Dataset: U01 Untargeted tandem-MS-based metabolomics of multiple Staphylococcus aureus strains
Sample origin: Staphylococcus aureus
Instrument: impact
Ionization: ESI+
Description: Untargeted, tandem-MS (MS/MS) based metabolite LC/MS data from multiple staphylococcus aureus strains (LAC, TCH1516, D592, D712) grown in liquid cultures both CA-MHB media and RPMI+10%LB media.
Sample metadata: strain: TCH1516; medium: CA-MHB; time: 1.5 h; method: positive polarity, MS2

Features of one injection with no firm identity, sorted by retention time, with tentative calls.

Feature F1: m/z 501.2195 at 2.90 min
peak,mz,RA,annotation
1,102.053,29,
2,129.103,12,C6H13N2O+
3,130.049,49,C5H8NO3+
4,148.060,36,C5H10NO4+
5,197.129,100,C10H17N2O2+
6,198.130,12,
7,213.088,15,C9H13N2O4+
8,225.122,20,C11H17N2O3+
9,241.082,48,C10H13N2O5+
10,259.092,61,C10H15N2O6+
Assignment: C21H33N4O10+; most likely C21H32N4O10 as [M+H]+. No structure assigned. Likely class: Polypeptides. Estimated probability 0.86.
Chance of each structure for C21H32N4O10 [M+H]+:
- 0.08 CC(C)CC(NC(=O)C1CCC(=O)N1)C(=O)NC(CCC(=O)O)C(=O)NC(CCC(=O)O)C(=O)O (in silico)
- 0.07 CCC(C)C(NC(=O)C1CCC(=O)N1)C(=O)NC(CCC(=O)O)C(=O)NC(CCC(=O)O)C(=O)O (in silico)
- 0.85 other

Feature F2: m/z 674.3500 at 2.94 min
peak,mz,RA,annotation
1,147.076,9,C5H11N2O3+
2,227.103,3,
3,233.128,13,C13H17N2O2+
4,244.129,100,
5,245.132,12,
6,261.123,8,C14H17N2O3+
7,268.166,5,C13H22N3O3+
8,407.193,5,
9,504.246,22,
10,505.248,6,
Assignment: Tentatively CC(N)C(=O)NC(C(=O)N1CCCC1C(=O)NC(Cc1ccc(O)cc1)C(=O)N1CCCC1C(=O)NC(CCC(N)=O)C(=O)O)C(C)C or a related isomer (C32H47N7O9, [M+H]+). Estimated probability 0.51.
Chance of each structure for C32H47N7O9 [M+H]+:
- 0.51 CC(N)C(=O)NC(C(=O)N1CCCC1C(=O)NC(Cc1ccc(O)cc1)C(=O)N1CCCC1C(=O)NC(CCC(N)=O)C(=O)O)C(C)C
- 0.49 other

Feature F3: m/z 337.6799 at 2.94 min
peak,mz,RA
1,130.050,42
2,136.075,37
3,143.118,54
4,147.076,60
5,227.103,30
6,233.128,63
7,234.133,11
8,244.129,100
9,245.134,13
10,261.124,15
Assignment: By mass alone: 130.050 C5H8NO3+. No formula scored well. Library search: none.

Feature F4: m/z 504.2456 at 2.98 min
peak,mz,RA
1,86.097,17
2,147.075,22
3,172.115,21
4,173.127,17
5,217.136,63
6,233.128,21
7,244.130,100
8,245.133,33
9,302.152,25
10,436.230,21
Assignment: By mass alone: 147.075 C5H11N2O3+, 86.097 C5H12N+. No formula scored well. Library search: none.

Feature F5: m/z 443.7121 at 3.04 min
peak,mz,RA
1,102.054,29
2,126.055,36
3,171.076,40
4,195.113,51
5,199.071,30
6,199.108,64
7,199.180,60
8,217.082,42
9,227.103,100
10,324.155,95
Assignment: By mass alone: 102.054 C4H8NO2+. No formula scored well. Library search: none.

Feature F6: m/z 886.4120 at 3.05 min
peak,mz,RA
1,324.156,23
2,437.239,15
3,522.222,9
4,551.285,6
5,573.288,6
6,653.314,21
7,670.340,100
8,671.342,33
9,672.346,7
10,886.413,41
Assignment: C37H60N9O16+; most likely C37H59N9O16 as [M+H]+. No structure assigned. A better scan would help confirm this. Estimated probability 0.75.

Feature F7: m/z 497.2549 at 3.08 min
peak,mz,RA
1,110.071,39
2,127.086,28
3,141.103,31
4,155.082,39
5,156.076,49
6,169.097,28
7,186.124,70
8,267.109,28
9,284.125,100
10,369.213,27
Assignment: By mass alone: 141.103 C7H13N2O+. No formula scored well. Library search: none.

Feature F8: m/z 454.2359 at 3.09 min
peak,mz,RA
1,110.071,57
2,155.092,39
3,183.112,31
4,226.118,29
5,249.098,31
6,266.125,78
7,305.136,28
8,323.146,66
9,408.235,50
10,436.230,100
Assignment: No formula scored well. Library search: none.
